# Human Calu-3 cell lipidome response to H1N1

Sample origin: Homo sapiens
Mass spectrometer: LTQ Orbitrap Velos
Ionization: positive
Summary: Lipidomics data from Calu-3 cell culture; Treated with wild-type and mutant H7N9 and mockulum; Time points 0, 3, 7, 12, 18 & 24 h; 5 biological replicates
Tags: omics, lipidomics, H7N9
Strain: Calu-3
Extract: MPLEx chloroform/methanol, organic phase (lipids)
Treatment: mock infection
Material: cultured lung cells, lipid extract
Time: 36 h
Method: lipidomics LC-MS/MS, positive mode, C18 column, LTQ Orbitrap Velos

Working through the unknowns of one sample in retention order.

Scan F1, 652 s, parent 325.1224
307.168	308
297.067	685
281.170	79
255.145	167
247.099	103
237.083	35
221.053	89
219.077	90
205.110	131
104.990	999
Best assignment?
Composition C23H17O2+; not identified further. A better scan would help confirm this. Some main peaks are unassigned, so the spectrum may be mixed.

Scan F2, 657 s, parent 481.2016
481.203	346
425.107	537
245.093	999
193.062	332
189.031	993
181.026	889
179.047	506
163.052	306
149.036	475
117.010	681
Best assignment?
Likely calcium adduct ion: CaC17H37N4O7S+. (p = 0.61)

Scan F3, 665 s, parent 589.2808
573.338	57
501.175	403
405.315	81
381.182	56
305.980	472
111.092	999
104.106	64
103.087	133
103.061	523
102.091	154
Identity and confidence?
By mass alone: 111.092 C6H11N2+, 104.106 C5H14NO+, 103.087 C4H11N2O+, 102.091 C5H12NO+. Formula: undetermined. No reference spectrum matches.

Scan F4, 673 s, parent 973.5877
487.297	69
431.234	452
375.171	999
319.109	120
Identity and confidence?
Ion formula probably C58H87O8P2+. (p = 0.83).
Assigned peaks: m/z 375.171 C21H28O4P+; m/z 319.109 C17H20O4P+
Possible structures for C29H43O4P [2M+H]+ (probability): CC(C)(C)c1cc2c(c(C(C)(C)C)c1)OP(=O)(O)Oc1c(cc(C(C)(C)C)cc1C(C)(C)C)C2: 30%; other: 70%

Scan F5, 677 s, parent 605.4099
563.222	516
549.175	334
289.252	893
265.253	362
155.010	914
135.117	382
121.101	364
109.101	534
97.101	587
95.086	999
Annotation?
By mass alone: 135.117 C10H15+, 121.101 C9H13+, 109.101 C8H13+, 97.101 C7H13+, 95.086 C7H11+. Formula: undetermined. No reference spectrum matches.

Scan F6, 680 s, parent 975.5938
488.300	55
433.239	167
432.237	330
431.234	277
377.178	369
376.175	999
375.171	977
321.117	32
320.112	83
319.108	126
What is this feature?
Ion formula probably C58H87O8P2+. The selected precursor is its M+2 isotope peak. (p = 0.79)

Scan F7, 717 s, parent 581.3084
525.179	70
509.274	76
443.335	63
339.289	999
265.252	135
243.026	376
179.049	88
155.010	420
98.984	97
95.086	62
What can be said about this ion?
Ion formula probably C27H50O11P+. Likely class: Glycerophospholipids. (p = 0.79).
Assigned peaks: m/z 443.335 C25H47O6+; m/z 339.289 C21H39O3+; m/z 265.252 C18H33O+; m/z 243.026 C6H12O8P+; m/z 179.049 C13H7O+; m/z 155.010 C3H8O5P+; m/z 98.984 H4O4P+; m/z 95.086 C7H11+

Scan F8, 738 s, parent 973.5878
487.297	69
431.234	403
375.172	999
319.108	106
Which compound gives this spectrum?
Ion formula probably C58H87O8P2+. (p = 0.83).
Assigned peaks: m/z 375.172 C21H28O4P+
Possible structures for C29H43O4P [2M+H]+ (probability): CC(C)(C)c1cc2c(c(C(C)(C)C)c1)OP(=O)(O)Oc1c(cc(C(C)(C)C)cc1C(C)(C)C)C2: 30%; other: 70%

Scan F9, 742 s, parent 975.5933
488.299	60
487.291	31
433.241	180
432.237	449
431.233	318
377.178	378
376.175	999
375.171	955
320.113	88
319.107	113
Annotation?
Ion formula probably C58H87O8P2+. The selected precursor is its M+2 isotope peak. (p = 0.78)

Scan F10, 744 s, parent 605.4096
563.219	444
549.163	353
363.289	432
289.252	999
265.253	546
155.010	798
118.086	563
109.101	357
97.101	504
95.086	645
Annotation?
By mass alone: 118.086 C5H12NO2+, 109.101 C8H13+, 97.101 C7H13+, 95.086 C7H11+. Formula: undetermined. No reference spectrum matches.

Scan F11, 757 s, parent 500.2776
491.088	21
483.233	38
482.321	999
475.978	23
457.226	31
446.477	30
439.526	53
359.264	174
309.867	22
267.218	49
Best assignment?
Composition C25H43NO7P+; not identified further. A better scan would help confirm this. Some main peaks are unassigned, so the spectrum may be mixed.

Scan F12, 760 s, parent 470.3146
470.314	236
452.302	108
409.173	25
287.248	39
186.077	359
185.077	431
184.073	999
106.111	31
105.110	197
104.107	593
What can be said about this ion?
Neutral losses: H2O to 452.302. By mass alone: 104.107 C5H14NO+. Often a marker: 104.107 (choline); isomers are possible. Formula: undetermined. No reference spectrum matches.

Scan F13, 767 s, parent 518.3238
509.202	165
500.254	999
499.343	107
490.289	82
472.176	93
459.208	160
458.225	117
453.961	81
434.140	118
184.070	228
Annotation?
Composition C26H49NO7P+; not identified further. A better scan would help confirm this.

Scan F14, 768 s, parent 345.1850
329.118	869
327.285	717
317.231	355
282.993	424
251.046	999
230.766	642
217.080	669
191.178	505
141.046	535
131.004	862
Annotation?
Ion formula probably C24H25O2+. A better scan would help confirm this.

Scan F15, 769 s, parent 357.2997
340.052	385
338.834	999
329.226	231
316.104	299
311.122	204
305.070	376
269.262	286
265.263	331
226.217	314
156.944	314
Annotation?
Ion formula probably C21H41O4+. A better scan would help confirm this. Some main peaks are unassigned, so the spectrum may be mixed.

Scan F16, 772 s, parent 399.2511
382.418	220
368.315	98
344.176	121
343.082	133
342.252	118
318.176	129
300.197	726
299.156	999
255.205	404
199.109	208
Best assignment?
Ion formula probably C18H40O7P+. Some main peaks are unassigned, so the spectrum may be mixed.

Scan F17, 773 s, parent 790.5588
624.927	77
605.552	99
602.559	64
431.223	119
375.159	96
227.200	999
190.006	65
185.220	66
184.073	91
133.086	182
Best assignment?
Ion formula probably C42H81NO10P+. A better scan would help confirm this. (p = 0.73).
Assigned peaks: m/z 605.552 C39H73O4+; m/z 227.200 C14H27O2+; m/z 184.073 C5H15NO4P+

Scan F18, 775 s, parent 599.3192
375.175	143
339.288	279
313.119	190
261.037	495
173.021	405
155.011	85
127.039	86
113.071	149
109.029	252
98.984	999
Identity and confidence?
A weak lead: LPI 18:1, C27H51O12P, [M+H]+. (p = 0.58).
Assigned peaks: m/z 339.288 C21H39O3+; m/z 313.119 C15H22O5P+; m/z 261.037 C6H14O9P+; m/z 173.021 C3H10O6P+; m/z 155.011 C3H8O5P+; m/z 127.039 C6H7O3+; m/z 109.029 C6H5O2+; m/z 98.984 H4O4P+

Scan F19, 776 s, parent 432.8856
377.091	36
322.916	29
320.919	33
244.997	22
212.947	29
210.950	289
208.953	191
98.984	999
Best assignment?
Likely inorganic or metal-containing ion. (p = 0.80)

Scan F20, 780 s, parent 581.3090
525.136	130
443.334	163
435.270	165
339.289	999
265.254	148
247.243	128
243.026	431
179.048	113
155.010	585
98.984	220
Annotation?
Formula: undetermined. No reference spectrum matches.

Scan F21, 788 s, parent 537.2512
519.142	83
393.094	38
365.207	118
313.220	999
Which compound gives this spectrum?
Likely siloxane background ion. A better scan would help confirm this. (p = 0.87)

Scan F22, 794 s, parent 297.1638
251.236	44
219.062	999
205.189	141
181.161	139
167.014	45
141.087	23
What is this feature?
Composition C23H21+; not identified further. A better scan would help confirm this. Some main peaks are unassigned, so the spectrum may be mixed.

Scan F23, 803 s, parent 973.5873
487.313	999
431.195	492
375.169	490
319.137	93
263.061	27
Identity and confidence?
Ion formula probably C58H87O8P2+. A better scan would help confirm this. (p = 0.82).
Assigned peaks: m/z 431.195 C17H37O8P2+; m/z 375.169 C14H33O7P2+
Possible structures for C29H43O4P [2M+H]+ (probability): CC(C)(C)c1cc2c(c(C(C)(C)C)c1)OP(=O)(O)Oc1c(cc(C(C)(C)C)cc1C(C)(C)C)C2: 30%; other: 70%

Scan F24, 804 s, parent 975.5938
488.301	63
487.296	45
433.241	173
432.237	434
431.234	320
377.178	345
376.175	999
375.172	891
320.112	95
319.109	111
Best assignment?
Ion formula probably C58H87O8P2+. The selected precursor is its M+2 isotope peak. (p = 0.80)

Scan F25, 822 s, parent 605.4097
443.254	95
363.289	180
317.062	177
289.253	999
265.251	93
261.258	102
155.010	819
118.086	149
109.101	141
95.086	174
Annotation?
By mass alone: 118.086 C5H12NO2+, 109.101 C8H13+, 95.086 C7H11+. Formula: undetermined. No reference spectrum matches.

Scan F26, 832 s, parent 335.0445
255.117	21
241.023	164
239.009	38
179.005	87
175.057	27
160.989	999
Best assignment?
Likely metal adduct ion. A better scan would help confirm this. (p = 0.72)

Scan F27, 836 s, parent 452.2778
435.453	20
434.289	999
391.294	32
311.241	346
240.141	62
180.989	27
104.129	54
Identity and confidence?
Composition C21H43NO7P+; not identified further. A better scan would help confirm this. Some main peaks are unassigned, so the spectrum may be mixed.

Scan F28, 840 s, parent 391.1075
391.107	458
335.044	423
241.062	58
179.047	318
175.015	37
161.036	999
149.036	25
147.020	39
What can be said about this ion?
Likely metal adduct ion. (p = 0.65)

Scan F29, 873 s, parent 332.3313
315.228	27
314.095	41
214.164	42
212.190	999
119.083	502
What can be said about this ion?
Composition C23H42N+; not identified further. A better scan would help confirm this.

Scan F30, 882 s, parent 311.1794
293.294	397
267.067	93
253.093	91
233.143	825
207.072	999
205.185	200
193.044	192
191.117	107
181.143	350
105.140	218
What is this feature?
Formula: undetermined. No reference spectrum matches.

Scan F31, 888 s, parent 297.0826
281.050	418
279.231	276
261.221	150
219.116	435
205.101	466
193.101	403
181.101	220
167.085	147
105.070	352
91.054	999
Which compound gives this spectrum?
By mass alone: 105.070 C8H9+, 91.054 C7H7+. Often a marker: 91.054 (benzyl or tropylium); isomers are possible. Formula: undetermined. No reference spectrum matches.

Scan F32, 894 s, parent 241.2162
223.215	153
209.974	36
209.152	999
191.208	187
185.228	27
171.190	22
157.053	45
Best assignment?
Composition C15H29O2+; not identified further. A better scan would help confirm this. Some main peaks are unassigned, so the spectrum may be mixed.

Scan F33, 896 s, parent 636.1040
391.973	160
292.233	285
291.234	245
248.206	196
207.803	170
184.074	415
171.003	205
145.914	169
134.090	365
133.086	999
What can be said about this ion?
By mass alone: 133.086 C6H13O3+. Often a marker: 133.086 (polyethylene glycol unit); isomers are possible. Formula: undetermined. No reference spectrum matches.

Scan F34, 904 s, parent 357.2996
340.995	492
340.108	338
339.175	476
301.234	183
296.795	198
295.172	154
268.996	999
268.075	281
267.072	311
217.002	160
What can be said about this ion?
Ion formula probably C21H41O4+.
